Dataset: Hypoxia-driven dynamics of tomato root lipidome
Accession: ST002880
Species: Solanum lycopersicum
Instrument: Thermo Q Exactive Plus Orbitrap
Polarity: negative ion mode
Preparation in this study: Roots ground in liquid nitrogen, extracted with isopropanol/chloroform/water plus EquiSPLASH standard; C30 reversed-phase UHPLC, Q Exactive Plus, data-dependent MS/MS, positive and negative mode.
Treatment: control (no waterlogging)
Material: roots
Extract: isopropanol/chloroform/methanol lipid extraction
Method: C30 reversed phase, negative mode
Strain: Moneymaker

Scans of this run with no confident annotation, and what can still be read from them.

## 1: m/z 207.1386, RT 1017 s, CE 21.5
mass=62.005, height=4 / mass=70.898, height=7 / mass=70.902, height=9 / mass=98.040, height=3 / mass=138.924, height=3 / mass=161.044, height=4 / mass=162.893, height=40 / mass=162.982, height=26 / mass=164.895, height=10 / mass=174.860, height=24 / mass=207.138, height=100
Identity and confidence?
Likely inorganic or metal-containing ion. The spectrum may be mixed.

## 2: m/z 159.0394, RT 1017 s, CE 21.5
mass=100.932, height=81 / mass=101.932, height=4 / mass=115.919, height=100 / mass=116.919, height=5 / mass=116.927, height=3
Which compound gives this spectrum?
Likely inorganic or metal-containing ion. The spectrum may be mixed.

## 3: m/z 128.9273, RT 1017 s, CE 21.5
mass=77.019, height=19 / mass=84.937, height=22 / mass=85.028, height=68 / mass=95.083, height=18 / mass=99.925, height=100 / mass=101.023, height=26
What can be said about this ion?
Likely inorganic or metal-containing ion. This scan alone may not settle the call. The spectrum may be mixed.

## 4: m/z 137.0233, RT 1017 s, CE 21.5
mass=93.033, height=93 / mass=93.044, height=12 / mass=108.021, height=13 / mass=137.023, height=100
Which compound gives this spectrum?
Likely inorganic or metal-containing ion. This scan alone may not settle the call. The spectrum may be mixed.

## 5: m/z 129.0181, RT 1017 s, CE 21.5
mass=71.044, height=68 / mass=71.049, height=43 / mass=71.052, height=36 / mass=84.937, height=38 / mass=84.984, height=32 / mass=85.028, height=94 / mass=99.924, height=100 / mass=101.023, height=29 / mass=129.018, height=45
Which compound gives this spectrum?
Likely inorganic or metal-containing ion. This scan alone may not settle the call. The spectrum may be mixed.

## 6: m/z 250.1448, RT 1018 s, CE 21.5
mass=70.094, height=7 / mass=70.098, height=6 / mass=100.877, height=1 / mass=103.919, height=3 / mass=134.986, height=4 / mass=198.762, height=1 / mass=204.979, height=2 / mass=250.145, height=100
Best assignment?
Likely inorganic or metal-containing ion. This scan alone may not settle the call.

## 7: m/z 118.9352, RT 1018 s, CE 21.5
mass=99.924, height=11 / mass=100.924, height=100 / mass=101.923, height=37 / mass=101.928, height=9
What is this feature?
Likely inorganic or metal-containing ion. The spectrum may be mixed.

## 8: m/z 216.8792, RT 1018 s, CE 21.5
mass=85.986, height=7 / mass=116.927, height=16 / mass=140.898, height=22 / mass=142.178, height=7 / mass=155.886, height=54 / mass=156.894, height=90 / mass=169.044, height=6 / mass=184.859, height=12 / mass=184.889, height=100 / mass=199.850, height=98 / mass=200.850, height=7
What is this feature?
Likely inorganic or metal-containing ion. The spectrum may be mixed.

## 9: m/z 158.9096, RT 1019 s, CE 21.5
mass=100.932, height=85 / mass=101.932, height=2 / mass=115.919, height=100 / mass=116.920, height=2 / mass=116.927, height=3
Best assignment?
Likely inorganic or metal-containing ion. The spectrum may be mixed.

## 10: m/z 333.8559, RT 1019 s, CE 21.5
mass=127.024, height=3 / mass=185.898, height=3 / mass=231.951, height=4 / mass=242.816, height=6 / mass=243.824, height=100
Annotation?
Likely inorganic or metal-containing ion.

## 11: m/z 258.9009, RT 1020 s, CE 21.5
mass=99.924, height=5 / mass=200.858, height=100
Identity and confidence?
Likely inorganic or metal-containing ion. This scan alone may not settle the call.

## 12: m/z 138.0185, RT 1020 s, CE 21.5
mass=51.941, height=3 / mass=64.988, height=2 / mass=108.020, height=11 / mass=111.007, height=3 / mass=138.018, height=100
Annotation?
Likely inorganic or metal-containing ion. This scan alone may not settle the call.

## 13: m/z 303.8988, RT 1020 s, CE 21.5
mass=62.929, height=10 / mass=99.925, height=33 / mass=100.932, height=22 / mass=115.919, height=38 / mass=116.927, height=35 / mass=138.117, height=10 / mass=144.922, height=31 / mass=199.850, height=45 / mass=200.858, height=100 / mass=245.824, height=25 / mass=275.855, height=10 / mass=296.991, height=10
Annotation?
Likely inorganic or metal-containing ion.

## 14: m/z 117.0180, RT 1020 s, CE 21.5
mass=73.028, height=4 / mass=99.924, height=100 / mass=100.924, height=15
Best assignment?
Likely inorganic or metal-containing ion. The spectrum may be mixed.

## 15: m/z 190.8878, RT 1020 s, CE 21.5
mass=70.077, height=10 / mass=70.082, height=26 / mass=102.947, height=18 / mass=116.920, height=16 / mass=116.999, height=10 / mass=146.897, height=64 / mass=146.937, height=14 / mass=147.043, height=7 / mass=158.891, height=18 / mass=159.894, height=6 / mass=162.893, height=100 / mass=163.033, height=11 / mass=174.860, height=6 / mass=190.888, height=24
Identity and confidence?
Likely inorganic or metal-containing ion.
